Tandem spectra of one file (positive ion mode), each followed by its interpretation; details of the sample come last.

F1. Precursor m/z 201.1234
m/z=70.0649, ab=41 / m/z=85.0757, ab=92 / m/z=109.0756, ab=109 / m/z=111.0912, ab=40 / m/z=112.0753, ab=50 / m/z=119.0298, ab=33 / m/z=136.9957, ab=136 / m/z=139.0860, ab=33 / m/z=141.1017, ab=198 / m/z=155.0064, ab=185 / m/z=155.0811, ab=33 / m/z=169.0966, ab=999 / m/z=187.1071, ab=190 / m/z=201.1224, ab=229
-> Best ion formula, uncertain: C9H17N2O3+. Confidence 0.59. Eluted at 18 s.
Fragment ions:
  201.1224 C9H17N2O3+ precursor
  187.1071 C8H15N2O3+
  169.0966 C8H13N2O2+
  141.1017 C7H13N2O+
  112.0753 C6H10NO+
  109.0756 C6H9N2+
  85.0757 C4H9N2+
  70.0649 C4H8N+

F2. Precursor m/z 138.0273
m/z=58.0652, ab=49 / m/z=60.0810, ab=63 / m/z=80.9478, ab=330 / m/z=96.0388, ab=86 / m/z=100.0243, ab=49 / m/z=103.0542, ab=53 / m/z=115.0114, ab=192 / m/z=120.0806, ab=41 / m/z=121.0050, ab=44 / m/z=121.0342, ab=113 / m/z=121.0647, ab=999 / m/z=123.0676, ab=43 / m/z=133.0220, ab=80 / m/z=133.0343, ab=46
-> Not annotated. Eluted at 17 s.

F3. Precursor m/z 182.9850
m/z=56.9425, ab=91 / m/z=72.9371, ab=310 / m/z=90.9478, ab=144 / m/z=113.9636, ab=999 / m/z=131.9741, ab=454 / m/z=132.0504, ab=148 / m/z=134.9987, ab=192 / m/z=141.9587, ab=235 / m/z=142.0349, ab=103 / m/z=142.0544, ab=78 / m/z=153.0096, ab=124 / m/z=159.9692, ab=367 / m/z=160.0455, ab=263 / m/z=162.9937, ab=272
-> Reads as inorganic or metal-containing ion. A better scan would help confirm this. Confidence 0.78. Eluted at 15 s.

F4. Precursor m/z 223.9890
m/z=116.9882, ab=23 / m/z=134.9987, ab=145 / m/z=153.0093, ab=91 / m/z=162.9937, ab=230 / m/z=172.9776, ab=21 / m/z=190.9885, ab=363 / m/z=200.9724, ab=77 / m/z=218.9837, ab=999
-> Reads as metal adduct ion. Confidence 0.58. Eluted at 16 s.

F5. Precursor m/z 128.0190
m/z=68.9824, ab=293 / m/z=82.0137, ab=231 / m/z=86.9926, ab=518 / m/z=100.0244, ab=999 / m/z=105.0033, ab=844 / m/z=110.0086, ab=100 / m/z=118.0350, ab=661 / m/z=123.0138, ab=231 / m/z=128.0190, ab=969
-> Likely magnesium adduct ion: MgC3H6NO3+. Confidence 0.73. Eluted at 16 s.

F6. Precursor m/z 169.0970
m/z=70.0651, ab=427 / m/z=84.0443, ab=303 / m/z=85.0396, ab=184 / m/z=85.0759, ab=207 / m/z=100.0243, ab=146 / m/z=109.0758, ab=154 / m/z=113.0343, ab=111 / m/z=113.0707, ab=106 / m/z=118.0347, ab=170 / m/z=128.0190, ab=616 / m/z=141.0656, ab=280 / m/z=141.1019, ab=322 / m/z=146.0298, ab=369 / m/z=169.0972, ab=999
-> Best ion formula, uncertain: C8H13N2O2+. Possibly formed in the source. Confidence 0.53. Eluted at 22 s.
Fragment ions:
  169.0972 C8H13N2O2+ precursor
  141.1019 C7H13N2O+
  141.0656 C6H9N2O2+
  113.0707 C5H9N2O+
  113.0343 C4H5N2O2+
  109.0758 C6H9N2+
  85.0759 C4H9N2+
  85.0396 C3H5N2O+
  84.0443 C4H6NO+
  70.0651 C4H8N+

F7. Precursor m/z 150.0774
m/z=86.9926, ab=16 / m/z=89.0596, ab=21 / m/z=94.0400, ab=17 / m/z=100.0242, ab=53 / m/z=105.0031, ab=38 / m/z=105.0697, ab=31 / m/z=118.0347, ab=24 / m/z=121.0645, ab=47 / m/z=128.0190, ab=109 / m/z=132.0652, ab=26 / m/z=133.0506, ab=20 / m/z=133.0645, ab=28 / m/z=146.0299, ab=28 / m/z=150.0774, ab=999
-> Ion C6H8N5+, likely [M+H]+ of C6H7N5; structure open. Eluted at 24 s.

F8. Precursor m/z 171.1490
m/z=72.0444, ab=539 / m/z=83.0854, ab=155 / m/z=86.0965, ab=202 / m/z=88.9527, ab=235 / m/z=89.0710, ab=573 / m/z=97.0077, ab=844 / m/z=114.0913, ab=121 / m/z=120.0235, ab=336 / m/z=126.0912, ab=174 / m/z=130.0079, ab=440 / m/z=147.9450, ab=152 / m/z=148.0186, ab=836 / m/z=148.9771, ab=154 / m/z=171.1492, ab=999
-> Best ion formula, uncertain: C9H19N2O+. A better scan would help confirm this. Eluted at 14 s.

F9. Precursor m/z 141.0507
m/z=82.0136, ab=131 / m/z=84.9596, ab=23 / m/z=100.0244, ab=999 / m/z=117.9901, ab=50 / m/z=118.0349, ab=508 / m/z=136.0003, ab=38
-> Likely magnesium adduct ion: MgC4H9N2O2+. Confidence 0.76. Eluted at 15 s.

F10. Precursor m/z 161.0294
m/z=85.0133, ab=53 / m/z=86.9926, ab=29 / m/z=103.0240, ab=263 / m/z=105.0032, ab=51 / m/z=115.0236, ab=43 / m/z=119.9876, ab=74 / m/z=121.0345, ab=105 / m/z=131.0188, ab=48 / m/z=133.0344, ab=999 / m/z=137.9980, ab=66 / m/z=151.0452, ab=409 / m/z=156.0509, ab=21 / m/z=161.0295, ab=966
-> Likely magnesium adduct ion: MgC4H9O5+. Confidence 0.94. Eluted at 16 s.

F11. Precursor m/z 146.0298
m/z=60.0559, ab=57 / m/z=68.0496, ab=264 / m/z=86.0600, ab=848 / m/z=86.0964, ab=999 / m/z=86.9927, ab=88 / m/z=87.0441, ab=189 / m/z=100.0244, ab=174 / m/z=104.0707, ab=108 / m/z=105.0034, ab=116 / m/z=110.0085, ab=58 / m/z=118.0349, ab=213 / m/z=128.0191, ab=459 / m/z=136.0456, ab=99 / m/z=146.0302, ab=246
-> Likely magnesium adduct ion: MgC3H8NO4+. A better scan would help confirm this. Confidence 0.94. Eluted at 16 s.

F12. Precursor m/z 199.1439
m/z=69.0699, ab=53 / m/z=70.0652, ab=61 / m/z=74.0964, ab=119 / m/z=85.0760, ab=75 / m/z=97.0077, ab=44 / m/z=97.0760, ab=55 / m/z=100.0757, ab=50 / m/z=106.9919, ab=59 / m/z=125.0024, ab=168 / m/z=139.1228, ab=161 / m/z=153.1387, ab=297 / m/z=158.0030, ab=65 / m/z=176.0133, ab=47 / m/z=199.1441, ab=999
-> Best ion formula, uncertain: C10H19N2O2+. Confidence 0.59. Eluted at 39 s.
Fragment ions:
  199.1441 C10H19N2O2+ precursor
  153.1387 C9H17N2+
  139.1228 C8H15N2+
  100.0757 C5H10NO+
  97.0760 C5H9N2+
  85.0760 C4H9N2+
  74.0964 C4H12N+
  70.0652 C4H8N+
  69.0699 C5H9+

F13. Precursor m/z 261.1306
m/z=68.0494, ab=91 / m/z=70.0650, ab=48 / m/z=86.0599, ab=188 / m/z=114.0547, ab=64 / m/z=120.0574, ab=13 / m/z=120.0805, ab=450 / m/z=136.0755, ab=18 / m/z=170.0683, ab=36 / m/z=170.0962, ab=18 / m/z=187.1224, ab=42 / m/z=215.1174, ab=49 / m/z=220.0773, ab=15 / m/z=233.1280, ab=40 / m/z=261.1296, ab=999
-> By mass alone: 120.0805 C8H10N+, 114.0547 C5H8NO2+, 86.0599 C4H8NO+, 70.0650 C4H8N+, 68.0494 C4H6N+. Eluted at 19 s.

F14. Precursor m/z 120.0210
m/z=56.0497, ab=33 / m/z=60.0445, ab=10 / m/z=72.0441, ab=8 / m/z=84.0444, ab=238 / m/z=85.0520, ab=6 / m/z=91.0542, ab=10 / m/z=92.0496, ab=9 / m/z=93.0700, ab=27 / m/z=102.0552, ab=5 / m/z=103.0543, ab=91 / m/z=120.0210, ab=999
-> Ion C4H7ClNO+, likely [M+H]+ of C4H6ClNO; structure open. Confidence 0.73. Eluted at 31 s.
Fragment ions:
  120.0210 C4H7ClNO+ precursor
  84.0444 C4H6NO+
  60.0445 C2H6NO+
  56.0497 C3H6N+

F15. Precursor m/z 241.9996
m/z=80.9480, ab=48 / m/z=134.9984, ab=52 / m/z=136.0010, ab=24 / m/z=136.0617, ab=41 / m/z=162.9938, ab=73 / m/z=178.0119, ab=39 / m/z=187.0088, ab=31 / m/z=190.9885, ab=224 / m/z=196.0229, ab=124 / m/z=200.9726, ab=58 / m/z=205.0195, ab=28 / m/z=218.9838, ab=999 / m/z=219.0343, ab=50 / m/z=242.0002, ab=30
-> Reads as inorganic or metal-containing ion. Confidence 0.80. Eluted at 17 s.

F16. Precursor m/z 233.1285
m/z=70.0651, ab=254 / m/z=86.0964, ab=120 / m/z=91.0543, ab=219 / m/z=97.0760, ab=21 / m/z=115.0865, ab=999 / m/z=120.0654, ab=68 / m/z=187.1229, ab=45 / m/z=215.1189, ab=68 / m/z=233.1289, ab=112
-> Likely N-(2-oxopiperidin-3-yl)-2-phenylacetamide, O=C(Cc1ccccc1)NC1CCCNC1=O (C13H16N2O2, [M+H]+). Confidence 0.72. Eluted at 27 s.
Fragment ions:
  233.1289 C13H17N2O2+ precursor
  215.1189 C13H15N2O+
  187.1229 C12H15N2+
  115.0865 C5H11N2O+ from *NC1CCCNC1=O
  91.0543 C7H7+ benzyl/tropylium
  86.0964 C5H12N+
  70.0651 C4H8N+
Ranked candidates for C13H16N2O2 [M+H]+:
  N-(2-oxopiperidin-3-yl)-2-phenylacetamide, O=C(Cc1ccccc1)NC1CCCNC1=O (0.72)
  none of these (0.28)

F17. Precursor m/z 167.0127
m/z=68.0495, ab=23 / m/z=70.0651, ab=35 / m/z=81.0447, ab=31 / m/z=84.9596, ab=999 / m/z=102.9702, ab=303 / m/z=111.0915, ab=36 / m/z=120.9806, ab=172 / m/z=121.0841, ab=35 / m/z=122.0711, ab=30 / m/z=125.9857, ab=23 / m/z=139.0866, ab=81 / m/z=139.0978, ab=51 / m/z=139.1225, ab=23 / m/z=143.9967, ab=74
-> Reads as inorganic or metal-containing ion. Confidence 0.80. Eluted at 22 s.

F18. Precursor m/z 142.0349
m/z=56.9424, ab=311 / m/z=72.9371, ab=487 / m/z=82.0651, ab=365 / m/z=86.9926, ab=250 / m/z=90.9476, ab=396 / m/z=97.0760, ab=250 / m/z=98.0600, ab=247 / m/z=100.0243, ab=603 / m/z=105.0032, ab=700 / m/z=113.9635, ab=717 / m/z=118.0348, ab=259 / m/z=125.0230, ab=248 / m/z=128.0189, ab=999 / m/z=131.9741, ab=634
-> Losses from the precursor: C2H2O to 100.0243. Eluted at 23 s.

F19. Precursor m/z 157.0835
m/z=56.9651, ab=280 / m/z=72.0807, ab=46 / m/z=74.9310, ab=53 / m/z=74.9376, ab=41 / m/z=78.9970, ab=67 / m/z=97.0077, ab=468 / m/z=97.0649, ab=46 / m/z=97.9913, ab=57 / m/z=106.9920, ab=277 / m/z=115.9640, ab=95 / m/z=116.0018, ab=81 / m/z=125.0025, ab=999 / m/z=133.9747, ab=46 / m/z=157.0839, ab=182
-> Best ion formula, uncertain: C6H14NaO3+. A better scan would help confirm this. Much of the strong signal is not assigned to this ion. Eluted at 14 s.

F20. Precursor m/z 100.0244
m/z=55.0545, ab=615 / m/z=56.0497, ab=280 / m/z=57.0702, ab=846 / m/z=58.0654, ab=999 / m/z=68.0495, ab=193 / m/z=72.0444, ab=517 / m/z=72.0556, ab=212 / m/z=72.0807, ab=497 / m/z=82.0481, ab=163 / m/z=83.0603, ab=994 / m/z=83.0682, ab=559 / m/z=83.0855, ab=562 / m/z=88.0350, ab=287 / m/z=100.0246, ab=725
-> Unassigned. Eluted at 17 s.

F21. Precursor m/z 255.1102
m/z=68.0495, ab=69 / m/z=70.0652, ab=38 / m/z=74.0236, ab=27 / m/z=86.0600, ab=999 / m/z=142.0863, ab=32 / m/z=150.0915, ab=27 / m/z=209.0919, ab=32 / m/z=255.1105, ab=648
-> Ion C10H20KN2O3+, likely [M+K]+ of C10H20N2O3; structure open. This ion alone may not settle the call. Confidence 0.80. Eluted at 32 s.
Fragment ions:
  255.1105 C10H20KN2O3+ precursor
  86.0600 C4H8NO+
  68.0495 C4H6N+

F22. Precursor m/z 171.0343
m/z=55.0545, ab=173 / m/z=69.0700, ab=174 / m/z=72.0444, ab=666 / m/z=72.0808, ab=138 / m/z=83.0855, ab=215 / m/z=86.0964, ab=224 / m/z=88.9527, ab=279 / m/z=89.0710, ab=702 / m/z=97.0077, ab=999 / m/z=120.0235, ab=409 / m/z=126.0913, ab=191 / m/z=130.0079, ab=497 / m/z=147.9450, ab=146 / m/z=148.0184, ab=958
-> Not annotated. Eluted at 14 s.

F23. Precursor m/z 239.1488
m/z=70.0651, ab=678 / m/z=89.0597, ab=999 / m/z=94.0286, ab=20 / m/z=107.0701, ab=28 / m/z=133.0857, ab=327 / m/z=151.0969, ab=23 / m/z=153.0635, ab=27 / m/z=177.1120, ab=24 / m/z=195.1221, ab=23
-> By mass alone: 89.0597 C4H9O2+, 70.0651 C4H8N+. Eluted at 23 s.

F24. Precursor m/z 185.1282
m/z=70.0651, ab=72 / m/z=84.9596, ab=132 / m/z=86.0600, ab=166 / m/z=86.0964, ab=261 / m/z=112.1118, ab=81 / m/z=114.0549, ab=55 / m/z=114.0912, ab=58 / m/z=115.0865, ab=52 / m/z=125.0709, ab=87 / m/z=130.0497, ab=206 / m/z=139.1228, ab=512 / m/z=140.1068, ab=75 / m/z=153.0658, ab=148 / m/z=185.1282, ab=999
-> Best ion formula, uncertain: C9H17N2O2+. Possibly formed in the source. Confidence 0.87. Eluted at 28 s.
Fragment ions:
  185.1282 C9H17N2O2+ precursor
  140.1068 C8H14NO+
  139.1228 C8H15N2+
  125.0709 C6H9N2O+
  115.0865 C5H11N2O+
  114.0912 C6H12NO+
  114.0549 C5H8NO2+
  112.1118 C7H14N+
  86.0964 C5H12N+
  86.0600 C4H8NO+
  70.0651 C4H8N+

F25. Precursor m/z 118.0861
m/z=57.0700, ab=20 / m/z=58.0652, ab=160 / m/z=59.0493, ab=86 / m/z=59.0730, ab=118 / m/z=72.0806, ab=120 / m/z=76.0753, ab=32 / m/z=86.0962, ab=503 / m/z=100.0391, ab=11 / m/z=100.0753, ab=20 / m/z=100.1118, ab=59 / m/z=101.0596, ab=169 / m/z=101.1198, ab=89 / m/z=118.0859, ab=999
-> The ion is C5H12NO2+. Class: Carboxylic acids and derivatives. Confidence 1.00. Eluted at 19 s.
Fragment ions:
  118.0859 C5H12NO2+ precursor
  101.0596 C5H9O2+
  100.0753 C5H10NO+
  76.0753 C3H10NO+
  72.0806 C4H10N+
  59.0493 C3H7O+
  58.0652 C3H8N+

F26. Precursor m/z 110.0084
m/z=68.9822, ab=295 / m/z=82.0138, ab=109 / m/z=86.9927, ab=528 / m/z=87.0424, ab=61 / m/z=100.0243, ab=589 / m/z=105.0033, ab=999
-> Likely magnesium adduct ion: MgC3H4NO2+. Confidence 0.97. Eluted at 15 s.

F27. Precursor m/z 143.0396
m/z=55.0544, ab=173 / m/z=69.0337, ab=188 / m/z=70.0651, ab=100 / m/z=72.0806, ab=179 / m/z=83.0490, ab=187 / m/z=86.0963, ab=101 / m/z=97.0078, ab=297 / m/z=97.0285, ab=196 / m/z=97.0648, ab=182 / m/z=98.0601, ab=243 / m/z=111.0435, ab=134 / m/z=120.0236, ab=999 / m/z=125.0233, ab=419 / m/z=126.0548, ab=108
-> By mass alone: 70.0651 C4H8N+, 69.0337 C4H5O+. Eluted at 40 s.

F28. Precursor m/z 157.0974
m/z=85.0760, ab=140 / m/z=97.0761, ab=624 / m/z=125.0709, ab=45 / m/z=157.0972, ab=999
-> Ion C7H13N2O2+, likely [M+H]+ of C7H12N2O2; structure open. Confidence 0.81. Eluted at 17 s.
Fragment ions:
  157.0972 C7H13N2O2+ precursor
  125.0709 C6H9N2O+
  97.0761 C5H9N2+
  85.0760 C4H9N2+
Ranked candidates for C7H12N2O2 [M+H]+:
  N-(3-cyanopropyl)-2-methoxyacetamide, COCC(=O)NCCCC#N (0.27)
  none of these (0.73)

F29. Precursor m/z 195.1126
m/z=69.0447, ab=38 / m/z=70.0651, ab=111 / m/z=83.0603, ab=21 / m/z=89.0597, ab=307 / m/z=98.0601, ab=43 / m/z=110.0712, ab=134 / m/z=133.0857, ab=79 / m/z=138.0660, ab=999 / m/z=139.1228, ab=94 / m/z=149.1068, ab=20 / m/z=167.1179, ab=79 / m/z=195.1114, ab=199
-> Best ion formula, uncertain: C10H15N2O2+. Eluted at 31 s.

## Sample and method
Source given for the study: community of bacterial strains
Mass spectrometer: Q Exactive Plus
Sample: method: Q Exactive Plus, C18, positive mode; extract: ethyl acetate; setting: sponge outer cup; medium: marine broth; material: bacterial culture ethyl acetate extract
Study: 18 Bacterial Strains Cliona Patera 03092020
Tags: bacteria, marine, cliona patera
